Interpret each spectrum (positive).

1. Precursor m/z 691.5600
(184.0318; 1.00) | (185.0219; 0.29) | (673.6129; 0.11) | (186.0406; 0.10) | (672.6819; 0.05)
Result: Reads as inorganic or metal-containing ion. This scan alone may not settle the call. RT 17.1 min.

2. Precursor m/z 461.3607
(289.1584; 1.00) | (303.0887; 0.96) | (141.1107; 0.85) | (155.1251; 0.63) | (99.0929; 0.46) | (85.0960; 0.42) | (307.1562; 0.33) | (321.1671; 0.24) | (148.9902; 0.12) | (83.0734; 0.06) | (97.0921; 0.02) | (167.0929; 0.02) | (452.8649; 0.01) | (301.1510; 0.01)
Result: The ion is C29H49O4+. This scan alone may not settle the call. Some main peaks are unassigned, so the spectrum may be mixed. RT 16.5 min.

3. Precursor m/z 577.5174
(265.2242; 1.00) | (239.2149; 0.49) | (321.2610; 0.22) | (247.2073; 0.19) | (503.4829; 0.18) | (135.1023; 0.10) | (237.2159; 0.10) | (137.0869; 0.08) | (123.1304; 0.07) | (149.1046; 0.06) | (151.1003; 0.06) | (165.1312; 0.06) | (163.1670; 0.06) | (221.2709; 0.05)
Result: The ion is C37H69O4+. This scan alone may not settle the call. RT 16.7 min.

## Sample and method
Organism or sample type: Homo sapiens
Instrument: LTQ Velos ETD
Preparation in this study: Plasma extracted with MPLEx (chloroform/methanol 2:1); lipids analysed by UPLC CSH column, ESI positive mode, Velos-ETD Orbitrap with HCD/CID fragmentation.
Method: LC-MS/MS lipidomics, positive mode
Material: blood plasma
Clinical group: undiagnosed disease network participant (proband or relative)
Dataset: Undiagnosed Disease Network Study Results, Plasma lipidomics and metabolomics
